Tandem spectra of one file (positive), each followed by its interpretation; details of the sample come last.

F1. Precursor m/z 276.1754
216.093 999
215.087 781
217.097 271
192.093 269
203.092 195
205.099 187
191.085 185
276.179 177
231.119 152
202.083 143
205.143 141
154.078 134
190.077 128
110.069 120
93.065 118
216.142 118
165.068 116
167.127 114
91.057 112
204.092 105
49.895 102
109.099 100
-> The ion is C20H22N+. Much of the strong signal is not assigned to this ion. RT 296 s.

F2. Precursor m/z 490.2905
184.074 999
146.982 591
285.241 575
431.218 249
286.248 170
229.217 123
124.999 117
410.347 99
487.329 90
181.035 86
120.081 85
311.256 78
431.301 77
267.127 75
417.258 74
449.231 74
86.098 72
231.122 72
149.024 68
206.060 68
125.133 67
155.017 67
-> Tentative composition C22H46NNaO7P+. Class: Glycerophospholipids. Estimated probability 0.65. RT 365 s.
Fragment ions: 431.218 = C19H37NaO7P+; 285.241 = C17H33O3+; 229.217 = C14H29O2+; 146.982 = C2H5NaO4P+; 120.081 = C8H10N+

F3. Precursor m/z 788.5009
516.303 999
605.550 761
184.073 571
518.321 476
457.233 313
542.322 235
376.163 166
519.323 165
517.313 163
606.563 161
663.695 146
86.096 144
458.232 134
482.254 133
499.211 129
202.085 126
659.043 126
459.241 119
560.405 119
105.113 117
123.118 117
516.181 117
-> By mass alone: 105.113 C3H13N4+, 86.096 C5H12N+. No confident formula. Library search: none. RT 377 s.

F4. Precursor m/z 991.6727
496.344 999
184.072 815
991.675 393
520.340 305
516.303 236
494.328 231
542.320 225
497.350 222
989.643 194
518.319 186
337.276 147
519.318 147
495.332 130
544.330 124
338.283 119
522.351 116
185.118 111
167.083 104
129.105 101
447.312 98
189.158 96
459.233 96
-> Tentatively the lipid LPC 16:0 (C24H50NO7P, [2M+H]+). This ion alone may not settle the call. Estimated probability 0.60. RT 387 s.
Fragment ions: 991.675 = C48H101N2O14P2+ (precursor); 189.158 = C9H21N2O2+; 185.118 = C10H17O3+; 167.083 = C6H16O3P+

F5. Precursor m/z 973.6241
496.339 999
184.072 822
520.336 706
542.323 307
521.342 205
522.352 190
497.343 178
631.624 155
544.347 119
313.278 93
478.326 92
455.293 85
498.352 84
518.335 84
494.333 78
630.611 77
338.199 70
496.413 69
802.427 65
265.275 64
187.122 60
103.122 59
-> By mass alone: 103.122 C5H15N2+. No confident formula. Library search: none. RT 389 s.

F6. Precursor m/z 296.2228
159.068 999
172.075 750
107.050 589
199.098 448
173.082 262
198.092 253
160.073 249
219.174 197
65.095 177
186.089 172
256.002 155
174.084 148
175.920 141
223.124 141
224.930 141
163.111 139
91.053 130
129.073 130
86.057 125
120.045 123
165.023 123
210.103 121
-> Ion C17H30NO3+, likely [M+H]+ of C17H29NO3; structure open. Much of the strong signal is not assigned to this ion. RT 395 s.

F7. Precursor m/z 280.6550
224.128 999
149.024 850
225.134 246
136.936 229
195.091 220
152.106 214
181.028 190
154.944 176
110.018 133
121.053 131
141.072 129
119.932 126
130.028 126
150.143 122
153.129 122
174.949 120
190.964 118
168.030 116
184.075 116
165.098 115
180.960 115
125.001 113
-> No confident formula. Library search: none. RT 410 s.

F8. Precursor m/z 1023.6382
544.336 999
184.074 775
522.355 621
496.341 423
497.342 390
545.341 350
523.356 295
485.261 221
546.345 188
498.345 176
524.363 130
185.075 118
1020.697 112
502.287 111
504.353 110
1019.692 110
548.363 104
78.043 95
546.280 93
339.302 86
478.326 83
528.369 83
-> No confident formula. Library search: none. RT 413 s.

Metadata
Study organism: Pseudomonas aeruginosa group
Mass spectrometer: maXis
Health: cystic fibrosis
Material: sputum (uncultured)
Study: WinCF pH Experiments
